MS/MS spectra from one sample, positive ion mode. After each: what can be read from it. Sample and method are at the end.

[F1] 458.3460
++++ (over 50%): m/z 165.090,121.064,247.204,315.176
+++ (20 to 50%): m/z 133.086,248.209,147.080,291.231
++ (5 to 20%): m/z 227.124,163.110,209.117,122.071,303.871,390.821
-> Best ion formula, uncertain: C25H48NO6+. It comes off at 414 s.

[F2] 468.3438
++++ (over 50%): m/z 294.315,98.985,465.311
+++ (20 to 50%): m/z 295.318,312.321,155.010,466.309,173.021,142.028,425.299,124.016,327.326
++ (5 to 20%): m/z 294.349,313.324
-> Best ion formula, uncertain: C23H51NO6P+. It comes off at 415 s.

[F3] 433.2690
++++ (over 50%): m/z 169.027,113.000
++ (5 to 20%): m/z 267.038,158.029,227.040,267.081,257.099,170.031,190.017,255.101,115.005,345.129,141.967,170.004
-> Best ion formula, uncertain: C22H42O6P+. A better scan would help confirm this. It comes off at 417 s.
Chance of each structure for C22H41O6P [M+H]+: 0.15 CCCCCCCCC=CCCCCCCCC(=O)OCC1COP(=O)(OC)O1 | 0.85 not listed
Peak assignments: 113.000 CH6O4P+ | 169.027 C4H10O5P+

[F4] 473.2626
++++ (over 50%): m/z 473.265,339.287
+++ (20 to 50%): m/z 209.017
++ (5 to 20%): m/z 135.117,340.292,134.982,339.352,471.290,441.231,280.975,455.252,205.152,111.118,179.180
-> Tentatively CCCCCCCCC=CCCCCCCCC(=O)OCC(O)COP(=O)(O)OC or a related isomer (C22H43O7P, [M+Na]+). Class: Glycerophospholipids. It comes off at 419 s.
Chance of each structure for C22H43O7P [M+Na]+: 0.40 CCCCCCCCC=CCCCCCCCC(=O)OCC(O)COP(=O)(O)OC | 0.24 (2-methoxy-3-phosphonooxypropyl) (Z)-octadec-9-enoate, CCCCCCCCC=CCCCCCCCC(=O)OCC(COP(=O)(O)O)OC | 0.07 CCCCCCCCC=CCCCCCCCC(=O)OC(CO)COP(=O)(O)OC | 0.29 not listed
Peak assignments: 134.982 CH5NaO4P+ | 135.117 C10H15+ | 179.180 C13H23+ | 209.017 C4H11NaO6P+ | 455.252 C22H41NaO6P+ (loss of H2O) | 473.265 precursor

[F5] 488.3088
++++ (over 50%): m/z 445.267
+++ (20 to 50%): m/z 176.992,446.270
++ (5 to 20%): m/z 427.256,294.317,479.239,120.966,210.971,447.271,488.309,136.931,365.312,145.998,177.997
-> Likely the lipid LPE O-18:1 (C23H48NO6P, [M+Na]+). It comes off at 420 s.
Peak assignments: 145.998 C2H6NNaO3P+ | 176.992 C3H7NaO5P+ | 294.317 C20H40N+ (loss of C3H8NaO6P) | 427.256 C21H41NaO5P+ (loss of C2H7NO) | 445.267 C21H43NaO6P+ (loss of C2H5N) | 488.309 precursor

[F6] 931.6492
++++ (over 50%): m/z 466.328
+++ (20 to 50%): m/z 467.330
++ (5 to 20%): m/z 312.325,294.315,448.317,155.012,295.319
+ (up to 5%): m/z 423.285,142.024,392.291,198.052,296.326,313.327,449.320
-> Best ion formula, uncertain: C46H97N2O12P2+. It comes off at 422 s.
Peak assignments: 294.315 C20H40N+ | 312.325 C20H42NO+ | 392.291 C20H43NO4P+ | 448.317 C23H47NO5P+ | 466.328 C23H49NO6P+

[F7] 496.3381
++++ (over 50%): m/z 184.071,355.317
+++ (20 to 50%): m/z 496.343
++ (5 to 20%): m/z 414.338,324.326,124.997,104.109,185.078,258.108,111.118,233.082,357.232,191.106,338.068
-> Best ion formula, uncertain: C24H51NO7P+. A better scan would help confirm this. It comes off at 430 s.

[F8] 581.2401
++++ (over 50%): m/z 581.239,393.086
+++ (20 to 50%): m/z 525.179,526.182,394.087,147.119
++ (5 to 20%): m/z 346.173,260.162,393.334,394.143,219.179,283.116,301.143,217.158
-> Neutral losses: C4H8 to 525.179. It comes off at 431 s.

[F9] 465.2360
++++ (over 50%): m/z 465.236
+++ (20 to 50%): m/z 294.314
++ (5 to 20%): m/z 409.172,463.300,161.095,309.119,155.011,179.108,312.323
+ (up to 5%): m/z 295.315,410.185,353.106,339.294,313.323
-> Best ion formula, uncertain: C25H34N2NaO5+. Another ion of the same compound would help confirm this. It comes off at 432 s.

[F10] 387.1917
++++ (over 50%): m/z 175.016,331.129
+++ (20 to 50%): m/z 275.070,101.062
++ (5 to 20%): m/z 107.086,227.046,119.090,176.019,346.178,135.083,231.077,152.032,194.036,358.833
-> Best ion formula, uncertain: C21H27N2O5+. A better scan would help confirm this. Some main peaks are unassigned, so the spectrum may be mixed. It comes off at 433 s.

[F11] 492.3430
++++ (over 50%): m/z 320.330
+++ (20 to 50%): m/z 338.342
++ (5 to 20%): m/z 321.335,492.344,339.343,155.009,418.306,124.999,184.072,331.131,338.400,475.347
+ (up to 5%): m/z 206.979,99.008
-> Likely the lipid LPE O-20:2 (C25H50NO6P, [M+H]+). It comes off at 433 s.
Peak assignments: 184.072 C5H15NO4P+ | 320.330 C22H42N+ (loss of C3H9O6P) | 338.342 C22H44NO+ (loss of C3H7O5P) | 418.306 C22H45NO4P+ (loss of C3H6O2) | 492.344 precursor

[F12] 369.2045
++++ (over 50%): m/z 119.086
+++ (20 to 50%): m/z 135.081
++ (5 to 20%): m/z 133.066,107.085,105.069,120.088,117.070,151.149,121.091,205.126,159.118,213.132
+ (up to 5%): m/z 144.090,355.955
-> Best ion formula, uncertain: C23H29O4+. A better scan would help confirm this. It comes off at 436 s.
Peak assignments: 105.069 C8H9+ | 107.085 C8H11+ | 117.070 C9H9+ | 119.086 C9H11+ | 135.081 C9H11O+ | 151.149 C11H19+

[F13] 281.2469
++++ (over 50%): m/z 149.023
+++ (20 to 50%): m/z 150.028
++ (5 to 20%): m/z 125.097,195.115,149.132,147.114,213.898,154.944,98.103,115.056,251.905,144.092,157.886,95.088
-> Best ion formula, uncertain: C18H33O2+. Some main peaks are unassigned, so the spectrum may be mixed. It comes off at 436 s.

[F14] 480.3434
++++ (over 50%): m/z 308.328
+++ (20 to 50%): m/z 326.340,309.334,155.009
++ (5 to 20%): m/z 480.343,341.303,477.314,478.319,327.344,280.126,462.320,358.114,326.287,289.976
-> Best ion formula, uncertain: C24H51NO6P+. It comes off at 448 s.

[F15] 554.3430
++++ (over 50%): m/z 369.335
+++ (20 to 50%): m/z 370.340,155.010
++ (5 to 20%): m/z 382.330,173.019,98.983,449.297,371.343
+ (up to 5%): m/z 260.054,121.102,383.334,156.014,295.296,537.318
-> Likely the lipid LPS 20:0 (C26H52NO9P, [M+H]+). It comes off at 452 s.
Peak assignments: 121.102 C9H13+ | 155.010 C3H8O5P+ | 369.335 C23H45O3+ (loss of C3H8NO6P) | 382.330 C23H44NO3+ (loss of C3H9O6P)

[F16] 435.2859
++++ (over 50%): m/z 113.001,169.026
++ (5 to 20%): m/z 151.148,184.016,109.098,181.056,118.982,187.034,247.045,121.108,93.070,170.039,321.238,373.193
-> Best ion formula, uncertain: C22H44O6P+. It comes off at 453 s.
Chance of each structure: 0.23 CCCCCCCCCCCCCCCCCC(=O)OCC(O)COP(=O)(O)OC as [M+H-H2O]+ | 0.05 (4-octadecanoyloxy-3-oxobutyl)phosphonic acid, CCCCCCCCCCCCCCCCCC(=O)OCC(=O)CCP(=O)(O)O as [M+H]+ | 0.72 not listed
Peak assignments: 93.070 C7H9+ | 113.001 CH6O4P+ | 151.148 C11H19+ | 169.026 C4H10O5P+

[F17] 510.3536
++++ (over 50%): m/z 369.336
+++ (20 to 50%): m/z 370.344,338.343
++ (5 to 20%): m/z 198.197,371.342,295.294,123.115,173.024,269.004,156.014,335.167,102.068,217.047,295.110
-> Best ion formula, uncertain: C25H53NO7P+. Class: Glycerophospholipids. It comes off at 457 s.
Peak assignments: 217.047 C5H14O7P+ | 338.343 C22H44NO+ (loss of C3H9O6P) | 369.336 C23H45O3+ (loss of C2H8NO4P)

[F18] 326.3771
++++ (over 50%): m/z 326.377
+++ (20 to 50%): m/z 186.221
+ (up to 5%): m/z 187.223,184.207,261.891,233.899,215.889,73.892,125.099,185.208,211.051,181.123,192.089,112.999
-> Tentatively Didecyl-dimethylammonium, CCCCCCCCCC[N+](C)(C)CCCCCCCCCC or a related isomer (C22H48N, [M]+). Class: Organonitrogen compounds. It comes off at 461 s.
Chance of each structure for C22H48N [M]+: 0.58 Didecyl-dimethylammonium, CCCCCCCCCC[N+](C)(C)CCCCCCCCCC | 0.42 not listed
Peak assignments: 184.207 C12H26N+ (loss of C10H22) | 186.221 C12H28N+ (loss of C10H20) | 326.377 precursor

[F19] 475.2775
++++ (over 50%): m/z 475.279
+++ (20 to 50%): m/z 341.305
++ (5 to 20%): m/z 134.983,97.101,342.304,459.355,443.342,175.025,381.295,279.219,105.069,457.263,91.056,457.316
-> Ion formula C22H45NaO7P+; adduct and structure open. A better scan would help confirm this. It comes off at 463 s.

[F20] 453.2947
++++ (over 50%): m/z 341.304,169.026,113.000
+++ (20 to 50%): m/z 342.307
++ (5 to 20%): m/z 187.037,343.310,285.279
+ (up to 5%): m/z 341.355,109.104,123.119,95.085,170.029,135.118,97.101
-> Tentatively CCCCCCCCCCCCCCCCCC(=O)OCC(O)COP(=O)(O)OC or a related isomer (C22H45O7P, [M+H]+). Class: Glycerophospholipids. It comes off at 469 s.
Chance of each structure for C22H45O7P [M+H]+: 0.39 CCCCCCCCCCCCCCCCCC(=O)OCC(O)COP(=O)(O)OC | 0.03 CCCCCCCCCCCCCCCCCC(=O)OC(CO)COP(=O)(O)OC (in silico) | 0.58 not listed
Peak assignments: 113.000 CH6O4P+ | 169.026 C4H10O5P+ | 187.037 C4H12O6P+ | 285.279 C18H37O2+ (loss of C4H9O5P) | 341.304 C21H41O3+ (loss of CH5O4P)

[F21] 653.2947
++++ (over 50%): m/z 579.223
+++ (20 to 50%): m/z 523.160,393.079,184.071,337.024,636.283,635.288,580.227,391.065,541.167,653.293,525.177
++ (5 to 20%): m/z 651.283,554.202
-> Neutral losses: H2O to 635.288. It comes off at 472 s.

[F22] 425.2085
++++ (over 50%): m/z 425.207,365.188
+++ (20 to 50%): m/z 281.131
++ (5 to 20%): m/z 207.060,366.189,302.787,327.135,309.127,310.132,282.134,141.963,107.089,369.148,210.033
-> Neutral losses: C4H8 to 369.148, C2H4O2 to 365.188. It comes off at 476 s.

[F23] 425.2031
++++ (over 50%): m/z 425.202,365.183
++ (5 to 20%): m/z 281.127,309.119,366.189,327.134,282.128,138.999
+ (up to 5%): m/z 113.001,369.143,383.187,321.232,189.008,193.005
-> Best ion formula, uncertain: C22H30N2NaO5+. It comes off at 477 s.
Peak assignments: 309.119 C16H18N2NaO3+ (loss of C6H12O2) | 365.183 C20H26N2NaO3+ (loss of C2H4O2) | 369.143 C18H22N2NaO5+ (loss of C4H8) | 425.202 precursor

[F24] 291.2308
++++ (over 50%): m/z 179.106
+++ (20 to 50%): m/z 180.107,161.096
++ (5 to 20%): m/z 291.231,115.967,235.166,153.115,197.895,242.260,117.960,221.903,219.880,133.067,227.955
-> Ion formula C19H31O2+; adduct and structure open. Some main peaks are unassigned, so the spectrum may be mixed. It comes off at 484 s.

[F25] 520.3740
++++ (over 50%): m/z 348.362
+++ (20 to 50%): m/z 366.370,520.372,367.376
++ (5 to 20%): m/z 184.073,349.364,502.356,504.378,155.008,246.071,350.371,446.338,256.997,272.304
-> Best ion formula, uncertain: C27H55NO6P+. It comes off at 487 s.

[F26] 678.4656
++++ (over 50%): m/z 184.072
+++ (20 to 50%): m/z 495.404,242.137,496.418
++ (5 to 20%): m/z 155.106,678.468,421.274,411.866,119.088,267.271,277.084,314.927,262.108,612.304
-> A weak lead: PC 27:1;O, C35H68NO9P, [M+H]+. A better scan would help confirm this. It comes off at 491 s.
Peak assignments: 155.106 C9H15O2+ | 184.072 C5H15NO4P+ | 262.108 C14H16NO4+ | 495.404 C30H55O5+ (loss of C5H14NO4P) | 678.468 precursor

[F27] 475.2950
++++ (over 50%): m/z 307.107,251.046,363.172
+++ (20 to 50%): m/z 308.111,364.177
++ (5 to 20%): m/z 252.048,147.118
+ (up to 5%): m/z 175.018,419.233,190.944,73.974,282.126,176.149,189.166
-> Likely formula C28H43O4P ([M+H]+, ion C28H44O4P+). Class: Organic phosphoric acids and derivatives. It comes off at 495 s.
Chance of each structure for C28H43O4P [M+H]+: 0.30 bis(2,4-ditert-butylphenyl) hydrogen phosphate, CC(C)(C)c1ccc(OP(=O)(O)Oc2ccc(C(C)(C)C)cc2C(C)(C)C)c(C(C)(C)C)c1 | 0.07 bis(2,6-ditert-butylphenyl) hydrogen phosphate, CC(C)(C)c1cccc(C(C)(C)C)c1OP(=O)(O)Oc1c(C(C)(C)C)cccc1C(C)(C)C | 0.04 CC(C)(C)CC(C)(C)c1ccc(OP(=O)(O)Oc2ccc(C(C)(C)CC(C)(C)C)cc2)cc1 | 0.03 bis(3,5-ditert-butylphenyl) hydrogen phosphate, CC(C)(C)c1cc(OP(=O)(O)Oc2cc(C(C)(C)C)cc(C(C)(C)C)c2)cc(C(C)(C)C)c1 | 0.56 not listed
Peak assignments: 251.046 C12H12O4P+ | 307.107 C16H20O4P+ (loss of C12H24) | 363.172 C20H28O4P+ (loss of C8H16) | 419.233 C24H36O4P+ (loss of C4H8)

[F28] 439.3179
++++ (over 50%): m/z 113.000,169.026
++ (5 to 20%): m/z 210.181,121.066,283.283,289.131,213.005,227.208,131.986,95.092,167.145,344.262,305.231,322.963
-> Best ion formula, uncertain: C22H48O6P+. It comes off at 499 s.

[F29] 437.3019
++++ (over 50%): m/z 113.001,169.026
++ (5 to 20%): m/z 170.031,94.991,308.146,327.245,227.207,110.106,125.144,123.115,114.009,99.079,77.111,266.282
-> Best ion formula, uncertain: C27H42NaO3+. Another ion of the same compound would help confirm this. It comes off at 501 s.

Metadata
Species: Homo sapiens
Instrument: maXis
Sample metadata: material: gastrointestinal mucosal biopsy or stool; method: organic extract, maXis
Title: Human dataset
